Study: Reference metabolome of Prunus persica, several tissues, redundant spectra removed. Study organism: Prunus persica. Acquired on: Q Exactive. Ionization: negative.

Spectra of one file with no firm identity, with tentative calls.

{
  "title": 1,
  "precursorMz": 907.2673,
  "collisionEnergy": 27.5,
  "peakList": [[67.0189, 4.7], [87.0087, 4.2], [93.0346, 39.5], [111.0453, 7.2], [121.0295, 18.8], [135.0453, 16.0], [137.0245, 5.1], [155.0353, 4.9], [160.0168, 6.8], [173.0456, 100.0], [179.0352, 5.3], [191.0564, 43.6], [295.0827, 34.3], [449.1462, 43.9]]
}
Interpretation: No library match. No formula scored well. Small ions: 111.0453 C6H7O2-, 93.0346 C6H5O-.

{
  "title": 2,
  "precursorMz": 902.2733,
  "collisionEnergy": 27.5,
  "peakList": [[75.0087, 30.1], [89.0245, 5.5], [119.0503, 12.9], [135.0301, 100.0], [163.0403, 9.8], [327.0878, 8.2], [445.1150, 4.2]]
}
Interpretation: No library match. No formula scored well. Small ions: 89.0245 C3H5O3-, 75.0087 C2H3O3-.

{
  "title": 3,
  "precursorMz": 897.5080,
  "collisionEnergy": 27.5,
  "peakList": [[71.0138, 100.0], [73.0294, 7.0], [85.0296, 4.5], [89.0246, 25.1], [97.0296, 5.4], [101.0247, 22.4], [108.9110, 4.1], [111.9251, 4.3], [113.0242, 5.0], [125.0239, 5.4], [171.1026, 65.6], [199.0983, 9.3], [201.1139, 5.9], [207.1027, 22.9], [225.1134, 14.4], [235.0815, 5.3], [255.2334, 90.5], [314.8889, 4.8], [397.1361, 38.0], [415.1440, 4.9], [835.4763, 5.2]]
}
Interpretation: Ion C43H77O19-, likely [M-H]- of C43H78O19; structure open. Estimated probability 0.79.
Assigned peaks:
- 71.0138 = C3H3O2-
- 73.0294 = C3H5O2-
- 85.0296 = C4H5O2-
- 89.0246 = C3H5O3-
- 97.0296 = C5H5O2-
- 101.0247 = C4H5O3-
- 113.0242 = C5H5O3-
- 125.0239 = C6H5O3-
- 171.1026 = C9H15O3-
- 199.0983 = C10H15O4-
- 201.1139 = C10H17O4-
- 207.1027 = C12H15O3-
- 225.1134 = C12H17O4-
- 255.2334 = C16H31O2-
- 397.1361 = C15H25O12-

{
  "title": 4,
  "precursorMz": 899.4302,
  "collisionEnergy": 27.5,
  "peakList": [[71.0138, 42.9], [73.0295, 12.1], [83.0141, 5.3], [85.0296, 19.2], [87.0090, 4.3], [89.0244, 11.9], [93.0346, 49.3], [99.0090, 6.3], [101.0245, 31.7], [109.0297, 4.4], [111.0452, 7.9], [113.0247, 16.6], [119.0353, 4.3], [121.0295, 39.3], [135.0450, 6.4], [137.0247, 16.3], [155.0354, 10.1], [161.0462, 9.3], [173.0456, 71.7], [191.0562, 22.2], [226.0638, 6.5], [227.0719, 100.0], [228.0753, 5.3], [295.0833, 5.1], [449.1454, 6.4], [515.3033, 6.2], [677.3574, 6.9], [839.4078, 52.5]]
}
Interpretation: Best ion formula, uncertain: C44H67O19-. Estimated probability 0.59.
Assigned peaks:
- 71.0138 = C3H3O2-
- 73.0295 = C3H5O2-
- 83.0141 = C4H3O2-
- 85.0296 = C4H5O2-
- 87.0090 = C3H3O3-
- 89.0244 = C3H5O3-
- 93.0346 = C6H5O-
- 99.0090 = C4H3O3-
- 101.0245 = C4H5O3-
- 109.0297 = C6H5O2-
- 111.0452 = C6H7O2-
- 113.0247 = C5H5O3-
- 119.0353 = C4H7O4-
- 121.0295 = C7H5O2-
- 135.0450 = C8H7O2-
- 137.0247 = C7H5O3-
- 155.0354 = C7H7O4-
- 161.0462 = C6H9O5-
- 173.0456 = C7H9O5-
- 191.0562 = C7H11O6-
- 227.0719 = C14H11O3-
- 295.0833 = C14H15O7-
- 449.1454 = C22H25O10-
- 515.3033 = C30H43O7-
- 677.3574 = C36H53O12-
- 839.4078 = C42H63O17-

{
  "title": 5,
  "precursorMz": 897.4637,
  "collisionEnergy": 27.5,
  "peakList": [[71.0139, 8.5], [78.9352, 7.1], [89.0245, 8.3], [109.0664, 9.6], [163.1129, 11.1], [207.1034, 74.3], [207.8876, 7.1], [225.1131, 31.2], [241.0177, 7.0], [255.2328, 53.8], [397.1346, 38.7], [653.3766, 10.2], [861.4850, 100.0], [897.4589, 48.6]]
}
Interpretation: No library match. No formula scored well. Small ions: 163.1129 C11H15O-, 109.0664 C7H9O-, 89.0245 C3H5O3-, 71.0139 C3H3O2-.

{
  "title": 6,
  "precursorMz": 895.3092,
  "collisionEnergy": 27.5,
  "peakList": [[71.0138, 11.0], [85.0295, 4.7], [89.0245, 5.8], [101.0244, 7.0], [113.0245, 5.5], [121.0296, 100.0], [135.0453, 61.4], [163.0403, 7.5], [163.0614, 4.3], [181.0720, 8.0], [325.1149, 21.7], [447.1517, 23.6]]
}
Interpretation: Best ion formula, uncertain: C38H55O24-. Estimated probability 0.57.
Assigned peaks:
- 71.0138 = C3H3O2-
- 85.0295 = C4H5O2-
- 89.0245 = C3H5O3-
- 101.0244 = C4H5O3-
- 113.0245 = C5H5O3-
- 121.0296 = C7H5O2-
- 135.0453 = C8H7O2-
- 163.0403 = C9H7O3-
- 163.0614 = C6H11O5-
- 181.0720 = C6H13O6-
- 325.1149 = C12H21O10-
- 447.1517 = C19H27O12-

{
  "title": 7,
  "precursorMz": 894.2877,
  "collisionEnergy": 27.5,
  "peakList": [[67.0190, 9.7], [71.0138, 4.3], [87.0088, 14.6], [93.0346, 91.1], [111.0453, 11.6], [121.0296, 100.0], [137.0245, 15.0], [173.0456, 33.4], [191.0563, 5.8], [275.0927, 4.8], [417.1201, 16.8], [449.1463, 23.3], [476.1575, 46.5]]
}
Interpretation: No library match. No formula scored well. Small ions: 111.0453 C6H7O2-, 93.0346 C6H5O-, 87.0088 C3H3O3-, 67.0190 C4H3O-.

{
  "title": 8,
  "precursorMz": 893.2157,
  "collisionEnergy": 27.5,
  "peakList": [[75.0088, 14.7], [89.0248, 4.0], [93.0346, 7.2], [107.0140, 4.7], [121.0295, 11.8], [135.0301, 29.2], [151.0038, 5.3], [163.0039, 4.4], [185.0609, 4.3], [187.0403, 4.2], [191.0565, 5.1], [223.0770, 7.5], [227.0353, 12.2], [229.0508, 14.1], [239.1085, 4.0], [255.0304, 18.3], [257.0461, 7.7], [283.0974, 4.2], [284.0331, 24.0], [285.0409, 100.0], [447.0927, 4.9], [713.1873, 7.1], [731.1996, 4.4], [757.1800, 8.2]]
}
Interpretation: Best ion formula, uncertain: C43H41O21-. Estimated probability 0.68.
Assigned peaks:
- 75.0088 = C2H3O3-
- 89.0248 = C3H5O3-
- 93.0346 = C6H5O-
- 121.0295 = C7H5O2-
- 135.0301 = C4H7O5-
- 185.0609 = C12H9O2-
- 187.0403 = C11H7O3-
- 191.0565 = C7H11O6-
- 223.0770 = C15H11O2-
- 227.0353 = C13H7O4-
- 229.0508 = C13H9O4-
- 239.1085 = C16H15O2-
- 257.0461 = C14H9O5-
- 283.0974 = C17H15O4-
- 284.0331 = C15H8O6-•
- 285.0409 = C15H9O6-
- 447.0927 = C21H19O11-
- 713.1873 = C38H33O14-
- 731.1996 = C38H35O15-
- 757.1800 = C39H33O16-

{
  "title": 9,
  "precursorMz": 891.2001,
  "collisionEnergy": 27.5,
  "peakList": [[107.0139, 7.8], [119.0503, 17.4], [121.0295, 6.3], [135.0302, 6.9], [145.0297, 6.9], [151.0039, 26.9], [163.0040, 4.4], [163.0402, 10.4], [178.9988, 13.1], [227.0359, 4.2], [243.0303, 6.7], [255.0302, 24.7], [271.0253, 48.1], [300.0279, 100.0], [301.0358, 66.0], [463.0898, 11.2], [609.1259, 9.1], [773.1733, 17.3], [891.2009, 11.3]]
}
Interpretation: Ion C43H39O21-, likely [M-H]- of C43H40O21; structure open. Estimated probability 0.78.
Assigned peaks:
- 119.0503 = C8H7O-
- 121.0295 = C7H5O2-
- 135.0302 = C4H7O5-
- 145.0297 = C9H5O2-
- 163.0402 = C9H7O3-
- 227.0359 = C13H7O4-
- 243.0303 = C13H7O5-
- 300.0279 = C15H8O7-•
- 301.0358 = C15H9O7-
- 463.0898 = C21H19O12-
- 609.1259 = C30H25O14-
- 773.1733 = C39H33O17-
- 891.2009 = C43H39O21- (precursor)

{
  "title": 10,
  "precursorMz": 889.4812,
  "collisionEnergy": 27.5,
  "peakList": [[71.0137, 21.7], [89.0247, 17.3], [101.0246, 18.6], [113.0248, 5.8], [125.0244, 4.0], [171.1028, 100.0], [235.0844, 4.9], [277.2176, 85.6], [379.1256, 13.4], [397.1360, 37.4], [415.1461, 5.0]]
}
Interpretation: Best ion formula, uncertain: C44H73O18-. Estimated probability 0.64.
Assigned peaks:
- 71.0137 = C3H3O2-
- 89.0247 = C3H5O3-
- 101.0246 = C4H5O3-
- 113.0248 = C5H5O3-
- 125.0244 = C6H5O3-
- 171.1028 = C9H15O3-
- 277.2176 = C18H29O2-
- 379.1256 = C15H23O11-
- 397.1360 = C15H25O12-
- 415.1461 = C15H27O13-

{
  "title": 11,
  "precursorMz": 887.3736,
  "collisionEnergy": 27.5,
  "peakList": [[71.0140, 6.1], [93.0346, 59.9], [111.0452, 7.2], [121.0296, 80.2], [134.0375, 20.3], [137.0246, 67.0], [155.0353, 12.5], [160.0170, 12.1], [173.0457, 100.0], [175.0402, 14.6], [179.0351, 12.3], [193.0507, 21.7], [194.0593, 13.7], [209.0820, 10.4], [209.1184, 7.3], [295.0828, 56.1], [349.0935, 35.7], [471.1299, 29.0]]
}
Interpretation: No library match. No formula scored well. Small ions: 155.0353 C7H7O4-, 111.0452 C6H7O2-, 93.0346 C6H5O-, 71.0140 C3H3O2-.

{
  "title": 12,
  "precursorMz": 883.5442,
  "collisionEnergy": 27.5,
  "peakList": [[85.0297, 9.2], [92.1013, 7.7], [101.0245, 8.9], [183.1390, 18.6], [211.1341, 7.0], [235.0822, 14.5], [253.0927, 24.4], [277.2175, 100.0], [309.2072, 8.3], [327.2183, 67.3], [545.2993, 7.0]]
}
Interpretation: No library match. No formula scored well. Small ions: 101.0245 C4H5O3-, 85.0297 C4H5O2-.

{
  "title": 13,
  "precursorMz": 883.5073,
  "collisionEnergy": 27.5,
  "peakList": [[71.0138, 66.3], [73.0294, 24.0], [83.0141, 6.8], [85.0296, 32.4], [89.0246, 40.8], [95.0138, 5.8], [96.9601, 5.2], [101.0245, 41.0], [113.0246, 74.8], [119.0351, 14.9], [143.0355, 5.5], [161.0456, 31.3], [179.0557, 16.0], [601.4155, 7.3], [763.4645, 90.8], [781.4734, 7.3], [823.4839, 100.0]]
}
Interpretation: Best ion formula, uncertain: C46H75O16-. Estimated probability 0.76.
Assigned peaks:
- 71.0138 = C3H3O2-
- 73.0294 = C3H5O2-
- 83.0141 = C4H3O2-
- 85.0296 = C4H5O2-
- 89.0246 = C3H5O3-
- 95.0138 = C5H3O2-
- 101.0245 = C4H5O3-
- 113.0246 = C5H5O3-
- 119.0351 = C4H7O4-
- 143.0355 = C6H7O4-
- 161.0456 = C6H9O5-
- 179.0557 = C6H11O6-
- 601.4155 = C29H61O12-
- 763.4645 = C42H67O12-
- 781.4734 = C42H69O13-
- 823.4839 = C44H71O14-

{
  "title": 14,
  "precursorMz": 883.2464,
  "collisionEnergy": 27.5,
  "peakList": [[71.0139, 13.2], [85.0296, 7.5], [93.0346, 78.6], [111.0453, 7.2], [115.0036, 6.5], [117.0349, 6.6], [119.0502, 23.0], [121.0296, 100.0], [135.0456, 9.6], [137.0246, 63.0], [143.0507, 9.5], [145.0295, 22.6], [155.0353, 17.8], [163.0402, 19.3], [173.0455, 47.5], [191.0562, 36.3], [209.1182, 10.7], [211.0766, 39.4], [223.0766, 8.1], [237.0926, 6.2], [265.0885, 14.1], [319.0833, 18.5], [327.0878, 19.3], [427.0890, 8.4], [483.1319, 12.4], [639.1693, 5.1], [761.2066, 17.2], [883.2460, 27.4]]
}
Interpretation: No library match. No formula scored well. Small ions: 155.0353 C7H7O4-, 115.0036 C4H3O4-, 111.0453 C6H7O2-, 93.0346 C6H5O-, 85.0296 C4H5O2-, 71.0139 C3H3O2-.

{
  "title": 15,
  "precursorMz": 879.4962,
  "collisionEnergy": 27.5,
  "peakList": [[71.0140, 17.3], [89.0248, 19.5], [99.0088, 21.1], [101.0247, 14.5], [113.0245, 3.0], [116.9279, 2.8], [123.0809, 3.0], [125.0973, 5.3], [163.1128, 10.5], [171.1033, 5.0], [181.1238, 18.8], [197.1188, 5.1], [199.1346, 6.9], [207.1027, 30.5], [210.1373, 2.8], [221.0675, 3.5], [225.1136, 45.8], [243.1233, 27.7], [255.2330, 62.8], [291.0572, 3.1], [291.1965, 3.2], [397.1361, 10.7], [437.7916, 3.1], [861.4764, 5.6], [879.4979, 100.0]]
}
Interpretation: Ion C43H75O18-, likely [M-H]- of C43H76O18; structure open. Estimated probability 0.88.
Assigned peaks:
- 71.0140 = C3H3O2-
- 89.0248 = C3H5O3-
- 99.0088 = C4H3O3-
- 101.0247 = C4H5O3-
- 113.0245 = C5H5O3-
- 123.0809 = C8H11O-
- 125.0973 = C8H13O-
- 163.1128 = C11H15O-
- 171.1033 = C9H15O3-
- 181.1238 = C11H17O2-
- 197.1188 = C11H17O3-
- 199.1346 = C11H19O3-
- 207.1027 = C12H15O3-
- 221.0675 = C8H13O7-
- 225.1136 = C12H17O4-
- 243.1233 = C12H19O5-
- 255.2330 = C16H31O2-
- 291.0572 = C7H15O12-
- 291.1965 = C18H27O3-
- 397.1361 = C15H25O12-
- 879.4979 = C43H75O18- (precursor)

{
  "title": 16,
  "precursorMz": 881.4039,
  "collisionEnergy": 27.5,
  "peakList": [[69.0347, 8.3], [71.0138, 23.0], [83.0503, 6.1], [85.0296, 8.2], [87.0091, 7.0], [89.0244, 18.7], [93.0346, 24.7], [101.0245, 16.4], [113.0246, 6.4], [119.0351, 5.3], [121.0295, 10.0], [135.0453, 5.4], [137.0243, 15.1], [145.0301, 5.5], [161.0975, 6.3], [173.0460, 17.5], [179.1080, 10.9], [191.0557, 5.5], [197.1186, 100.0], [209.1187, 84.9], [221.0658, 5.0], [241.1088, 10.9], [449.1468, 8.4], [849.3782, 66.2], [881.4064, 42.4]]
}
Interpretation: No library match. No formula scored well. Precursor loses CH4O to 849.3782. Small ions: 173.0460 C7H9O5-, 119.0351 C4H7O4-, 113.0246 C5H5O3-, 101.0245 C4H5O3-, 93.0346 C6H5O-, 89.0244 C3H5O3-, 87.0091 C3H3O3-, 85.0296 C4H5O2-, 83.0503 C5H7O-, 71.0138 C3H3O2-, 69.0347 C4H5O-.

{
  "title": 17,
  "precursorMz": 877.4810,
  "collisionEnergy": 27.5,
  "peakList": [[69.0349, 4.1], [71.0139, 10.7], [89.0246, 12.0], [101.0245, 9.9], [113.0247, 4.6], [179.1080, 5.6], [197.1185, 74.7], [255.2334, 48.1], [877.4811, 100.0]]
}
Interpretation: Best ion formula, uncertain: C43H73O18-. Estimated probability 0.59.
Assigned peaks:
- 69.0349 = C4H5O-
- 71.0139 = C3H3O2-
- 89.0246 = C3H5O3-
- 101.0245 = C4H5O3-
- 113.0247 = C5H5O3-
- 179.1080 = C11H15O2-
- 197.1185 = C11H17O3-
- 255.2334 = C16H31O2-
- 877.4811 = C43H73O18- (precursor)

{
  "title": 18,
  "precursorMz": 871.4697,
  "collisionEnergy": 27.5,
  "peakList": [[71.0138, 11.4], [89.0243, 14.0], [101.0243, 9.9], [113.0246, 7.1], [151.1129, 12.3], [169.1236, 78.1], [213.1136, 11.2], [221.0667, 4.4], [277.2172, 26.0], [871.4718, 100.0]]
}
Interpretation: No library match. No formula scored well. Small ions: 169.1236 C10H17O2-, 151.1129 C10H15O-, 113.0246 C5H5O3-, 101.0243 C4H5O3-, 89.0243 C3H5O3-, 71.0138 C3H3O2-.

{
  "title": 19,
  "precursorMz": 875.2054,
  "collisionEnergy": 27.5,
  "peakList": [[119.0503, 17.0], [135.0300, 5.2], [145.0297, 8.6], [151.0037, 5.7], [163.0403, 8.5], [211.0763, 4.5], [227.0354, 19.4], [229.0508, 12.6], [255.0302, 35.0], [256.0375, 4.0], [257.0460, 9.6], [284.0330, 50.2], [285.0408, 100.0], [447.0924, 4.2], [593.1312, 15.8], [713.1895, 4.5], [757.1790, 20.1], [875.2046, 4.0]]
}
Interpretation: Best ion formula, uncertain: C43H39O20-. Estimated probability 0.65.
Assigned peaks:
- 119.0503 = C8H7O-
- 135.0300 = C4H7O5-
- 145.0297 = C9H5O2-
- 163.0403 = C9H7O3-
- 211.0763 = C14H11O2-
- 227.0354 = C13H7O4-
- 229.0508 = C13H9O4-
- 257.0460 = C14H9O5-
- 284.0330 = C15H8O6-•
- 285.0408 = C15H9O6-
- 447.0924 = C21H19O11-
- 593.1312 = C30H25O13-
- 713.1895 = C38H33O14-
- 757.1790 = C39H33O16-
- 875.2046 = C43H39O20- (precursor)
